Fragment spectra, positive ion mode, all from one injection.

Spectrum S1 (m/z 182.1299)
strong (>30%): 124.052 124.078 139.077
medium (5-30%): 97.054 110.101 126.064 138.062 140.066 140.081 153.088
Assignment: Composition C9H16N3O+; not identified further. This scan alone may not settle the call. Some main peaks are unassigned, so the spectrum may be mixed. tR 2.7 min.

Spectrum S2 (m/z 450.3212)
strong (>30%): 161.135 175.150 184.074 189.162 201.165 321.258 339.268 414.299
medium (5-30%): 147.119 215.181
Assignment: Mass differences fit 2 H2O to 414.299. tR 6.3 min.

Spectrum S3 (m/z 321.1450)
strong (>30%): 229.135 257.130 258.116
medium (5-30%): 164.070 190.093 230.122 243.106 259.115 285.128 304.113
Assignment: Likely formula C16H20N2O5 ([M+H]+, ion C16H21N2O5+). Some main peaks are unassigned, so the spectrum may be mixed. tR 3.5 min.

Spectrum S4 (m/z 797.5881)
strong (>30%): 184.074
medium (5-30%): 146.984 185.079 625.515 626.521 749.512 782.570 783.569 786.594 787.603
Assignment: Tentative composition C45H83NO8P+. tR 7.4 min.

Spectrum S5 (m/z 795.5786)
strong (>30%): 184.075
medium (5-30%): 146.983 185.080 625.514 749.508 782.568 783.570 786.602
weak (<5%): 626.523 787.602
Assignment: Tentative composition C45H81NO8P+. tR 7.6 min.

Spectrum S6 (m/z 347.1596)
strong (>30%): 227.118 [C14H15N2O+] 255.112 [C15H15N2O2+ (C3H8O3 lost)]
medium (5-30%): 210.095 242.105 243.111 [C14H15N2O2+] 256.115 257.130 [C15H17N2O2+ (C3H6O3 lost)] 269.128 [C16H17N2O2+ (C2H6O3 lost)] 287.137 [C16H19N2O3+ (C2H4O2 lost)] 297.123 [C17H17N2O3+ (CH6O2 lost)]
Assignment: Likely formula C18H22N2O5 ([M+H]+, ion C18H23N2O5+). This scan alone may not settle the call. Confidence 0.74. tR 3.9 min.

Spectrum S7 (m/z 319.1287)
strong (>30%): 241.098 [C14H13N2O2+ (C2H6O3 lost)] 255.113 [C15H15N2O2+ (CH2O2 + H2O lost)] 256.098 [C15H14NO3+ (CH5NO2 lost)]
medium (5-30%): 210.092 [C14H12NO+] 214.087 [C13H12NO2+] 227.088 227.116 228.102 [C14H14NO2+ (C2H5NO3 lost)] 242.103 283.105 [C16H15N2O3+ (2 H2O lost)]
Assignment: Likely formula C16H18N2O5 ([M+H]+, ion C16H19N2O5+). Confidence 0.90. tR 3.4 min.

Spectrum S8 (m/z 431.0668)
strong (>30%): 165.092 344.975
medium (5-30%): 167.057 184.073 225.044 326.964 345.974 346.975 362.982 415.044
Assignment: Likely inorganic or metal-containing ion. Confidence 0.80. tR 6.8 min.

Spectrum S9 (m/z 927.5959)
strong (>30%): 446.288
medium (5-30%): 335.236 353.246 371.255 410.268 [C26H36NO3+] 428.278 429.282 447.292 464.298 465.301
Assignment: Tentative composition C52H83N2O12+. Likely class: Steroids and steroid derivatives. Confidence 0.86. tR 4.3 min.

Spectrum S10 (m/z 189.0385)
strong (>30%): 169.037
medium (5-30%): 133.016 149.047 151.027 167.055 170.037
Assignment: Tentative composition C6H6N4NaO2+. Another ion of the same compound would help confirm this. Some main peaks are unassigned, so the spectrum may be mixed. tR 3.2 min.

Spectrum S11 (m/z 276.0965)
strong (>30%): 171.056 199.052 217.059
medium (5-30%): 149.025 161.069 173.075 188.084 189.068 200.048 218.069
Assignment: Likely formula C13H13N3O4 ([M+H]+, ion C13H14N3O4+). tR 1.7 min.

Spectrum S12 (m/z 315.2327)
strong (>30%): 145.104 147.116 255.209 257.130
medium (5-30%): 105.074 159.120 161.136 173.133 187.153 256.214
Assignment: Tentative composition C21H31O2+. This scan alone may not settle the call. Some main peaks are unassigned, so the spectrum may be mixed. tR 3.6 min.

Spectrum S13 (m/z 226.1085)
strong (>30%): 152.072 [C8H10NO2+ (C3H6O2 lost)]
medium (5-30%): 106.071 110.065 133.077 134.063 148.077 [C9H10NO+ (C2H6O3 lost)] 153.073 166.092 168.068 194.078
Assignment: Composition C11H16NO4+; not identified further. This scan alone may not settle the call. Confidence 0.93. tR 3.0 min.

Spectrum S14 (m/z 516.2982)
strong (>30%): 126.024 159.119 [C9H19S+] 208.068 319.241 [C24H31+] 337.250 [C24H33O+] 462.263
medium (5-30%): 161.135 [C9H21S+] 199.149 [C15H19+] 213.164 [C16H21+] 355.263 [C24H35O2+]
Assignment: Composition C26H46NO7S+; not identified further. Likely class: Steroids and steroid derivatives. Confidence 1.00. tR 3.9 min.

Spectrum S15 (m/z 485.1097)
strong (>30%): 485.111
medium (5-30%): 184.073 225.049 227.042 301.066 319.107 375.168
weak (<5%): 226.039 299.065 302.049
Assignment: Formula candidates: C21H27O9P2+ (100% of fragment height). tR 7.1 min.

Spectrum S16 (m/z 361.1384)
strong (>30%): 227.118 [C14H15N2O+] 238.133 255.110 273.125 [C15H17N2O3+ (C3H4O3 lost)] 283.108 [C16H15N2O3+ (C2H6O3 lost)] 301.116 [C16H17N2O4+ (C2H4O2 lost)]
medium (5-30%): 185.109 199.124 [C13H15N2+] 241.090 256.117 [C12H18NO5+]
Assignment: Likely formula C18H20N2O6 ([M+H]+, ion C18H21N2O6+). This scan alone may not settle the call. Confidence 0.80. tR 3.1 min.

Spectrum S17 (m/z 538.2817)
strong (>30%): 148.006 [C4H6NO3S+]
medium (5-30%): 255.107 [C13H19O3S+] 337.111 [C15H22NaO5S+] 395.252 407.109 502.256 518.218 520.266 [C26H43NNaO6S+ (H2O lost)] 536.233 538.281 [C26H45NNaO7S+ precursor]
Assignment: Likely formula C26H45NO7S ([M+Na]+, ion C26H45NNaO7S+). Likely class: Steroids and steroid derivatives. Confidence 0.89. tR 4.2 min.
Candidates for C26H45NO7S [M+Na]+, with the chance of each: taurohyocholic acid, CC(CCC(=O)NCCS(=O)(=O)O)C1CCC2C3C(O)C(O)C4CC(O)CCC4(C)C3CCC12C: 0.09; CC(CCC(=O)NCCS(=O)(=O)O)C1CCC2C3(O)CCC4CC(O)CCC4(C)C3CC(O)C12C: 0.06; CC(CCC(=O)NCCS(=O)(=O)O)C1CCC2C3C(O)CC4CC(O)CCC4(C)C3(O)CCC12C: 0.03; not listed: 0.82

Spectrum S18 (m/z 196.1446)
strong (>30%): 124.053 139.075 196.143 [C10H18N3O+ precursor]
medium (5-30%): 126.069 126.127 [C8H16N+ (C2H2N2O lost)] 135.049 138.066 [C6H8N3O+ (C4H10 lost)] 139.036 140.082 [C6H10N3O+ (C4H8 lost)] 168.154
Assignment: Likely formula C10H17N3O ([M+H]+, ion C10H18N3O+). This scan alone may not settle the call. Confidence 0.76. tR 3.4 min.

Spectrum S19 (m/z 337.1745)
strong (>30%): 136.078 164.072 [C9H10NO2+]
medium (5-30%): 124.078 165.076 182.082 [C9H12NO3+]
weak (<5%): 136.052 137.079
Assignment: Tentative composition C17H25N2O5+. Confidence 0.54. tR 3.5 min.

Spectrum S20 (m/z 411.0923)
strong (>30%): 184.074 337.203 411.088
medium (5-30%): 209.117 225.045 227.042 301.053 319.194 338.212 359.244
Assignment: Unknown. tR 6.5 min.

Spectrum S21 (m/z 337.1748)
strong (>30%): 136.078 164.072 [C9H10NO2+]
medium (5-30%): 124.078 165.076 182.083
weak (<5%): 137.082 180.069
Assignment: Tentative composition C17H25N2O5+. Confidence 0.54. tR 3.4 min.

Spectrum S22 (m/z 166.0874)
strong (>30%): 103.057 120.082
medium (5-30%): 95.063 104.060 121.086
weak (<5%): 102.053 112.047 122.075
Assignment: Tentative composition C9H12NO2+. This scan alone may not settle the call. Some main peaks are unassigned, so the spectrum may be mixed. tR 0.4 min.

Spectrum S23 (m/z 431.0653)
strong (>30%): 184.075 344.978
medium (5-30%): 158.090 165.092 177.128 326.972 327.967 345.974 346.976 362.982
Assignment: Likely inorganic or metal-containing ion. This scan alone may not settle the call. Confidence 0.77. tR 6.8 min.

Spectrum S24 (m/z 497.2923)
strong (>30%): 135.120 175.147 [C13H19+] 199.151 [C12H23S+] 201.164 [C15H21+] 213.164 [C16H21+] 215.180 [C16H23+] 283.241 [C21H31+] 339.267 [C24H35O+] 399.323 [C27H43O2+ (H2O4S lost)] 464.279
Assignment: Tentative composition C27H45O6S+. Confidence 0.53. tR 5.0 min.

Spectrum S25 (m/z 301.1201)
strong (>30%): 114.067 240.086 241.096 [C14H13N2O2+ (C2H4O2 lost)] 255.113 [C15H15N2O2+ (CH2O2 lost)] 256.097 [C15H14NO3+ (CH3NO lost)]
medium (5-30%): 162.056 [C9H8NO2+] 213.104 [C13H13N2O+ (C3H4O3 lost)] 226.076 227.080 [C13H11N2O2+ (C3H6O2 lost)] 227.125
Assignment: Tentative composition C16H17N2O4+. This scan alone may not settle the call. Confidence 0.83. tR 3.3 min.
Candidates for C16H16N2O4 [M+H]+, with the chance of each: C=CC1=C(C)C(=CC2=NC(=O)C(CCC(=O)O)=C2C)NC1=O: 0.11; CCc1cc(=O)n(C)c2c1C(=O)C1=C(NC(O)C=C1C)C2=O: 0.03; not listed: 0.86

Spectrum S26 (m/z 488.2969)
strong (>30%): 488.298 [C26H43NNaO6+ precursor]
medium (5-30%): 337.251 355.258 [C22H36NaO2+] 412.283 413.271 [C26H37O4+ (H6NNaO2 lost)] 486.255
weak (<5%): 159.118 [C12H15+] 430.286 460.264 [C24H39NNaO6+ (C2H4 lost)] 468.249
Assignment: [M+Na]+ of C26H43NO6; a weak lead is glycocholic acid, CC(CCC(=O)NCC(=O)O)C1CCC2C3C(O)CC4CC(O)CCC4(C)C3CC(O)C12C or something close to it. Likely class: Steroids and steroid derivatives. Confidence 0.56. tR 4.4 min.

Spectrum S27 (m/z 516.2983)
strong (>30%): 126.026 159.120 [C9H19S+] 161.136 [C9H21S+] 199.151 [C12H23S+] 208.065 [C7H14NO4S+] 337.253 [C24H33O+] 338.254 355.261 [C24H35O2+] 462.267 [C26H40NO4S+ (3 H2O lost)]
medium (5-30%): 463.269 [C23H43O7S+ (C3H3N lost)]
Assignment: Composition C26H46NO7S+; not identified further. Likely class: Steroids and steroid derivatives. Confidence 0.99. tR 3.9 min.

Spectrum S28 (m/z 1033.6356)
strong (>30%): 401.339 [C27H45O2+] 481.296 482.299
medium (5-30%): 365.317 383.328 [C27H43O+] 402.344 463.288 483.300 517.313
weak (<5%): 384.333
Assignment: Tentative composition C54H97O14S2+. Confidence 0.83. tR 5.3 min.

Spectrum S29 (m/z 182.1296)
strong (>30%): 124.053 139.075
medium (5-30%): 96.047 124.076 [C7H10NO+ (C2H6N2 lost)] 126.070 138.063 138.090 [C8H12NO+ (CH4N2 lost)] 140.081 153.089 182.128 [C9H16N3O+ precursor]
Assignment: Likely formula C9H15N3O ([M+H]+, ion C9H16N3O+). This scan alone may not settle the call. Confidence 0.89. tR 2.7 min.

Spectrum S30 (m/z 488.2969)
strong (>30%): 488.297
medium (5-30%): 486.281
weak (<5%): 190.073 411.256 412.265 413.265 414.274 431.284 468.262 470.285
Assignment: Composition C26H43NNaO6+; not identified further. tR 4.5 min.

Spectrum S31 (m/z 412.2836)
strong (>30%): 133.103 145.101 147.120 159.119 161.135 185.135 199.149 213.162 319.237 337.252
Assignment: Composition C26H38NO3+; not identified further. Possibly formed in the source. tR 4.5 min.

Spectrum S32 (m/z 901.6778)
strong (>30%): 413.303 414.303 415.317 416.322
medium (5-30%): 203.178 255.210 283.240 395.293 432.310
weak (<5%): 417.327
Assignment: Composition C54H93O10+; not identified further. Another ion of the same compound would help confirm this. tR 5.8 min.

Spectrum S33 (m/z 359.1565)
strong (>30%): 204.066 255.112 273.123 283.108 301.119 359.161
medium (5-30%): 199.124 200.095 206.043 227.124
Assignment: Unknown. tR 3.5 min.

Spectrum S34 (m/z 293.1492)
strong (>30%): 229.137 275.138 [C15H19N2O3+ (H2O lost)]
medium (5-30%): 157.084 187.132 201.113 [C10H17O4+ (C5H4N2 lost)] 216.123 [C10H18NO4+ (C5H3N lost)] 217.134 [C13H17N2O+ (C2H4O3 lost)] 260.114 276.137 293.151 [C15H21N2O4+ precursor]
Assignment: Tentative composition C15H21N2O4+. Confidence 0.54. tR 2.4 min.

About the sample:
Source given for the study: animalia
Mass spectrometer: maXis
Preparation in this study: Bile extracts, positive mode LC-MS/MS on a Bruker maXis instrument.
Material: bile
Method: positive mode LC-MS/MS, maXis
Title: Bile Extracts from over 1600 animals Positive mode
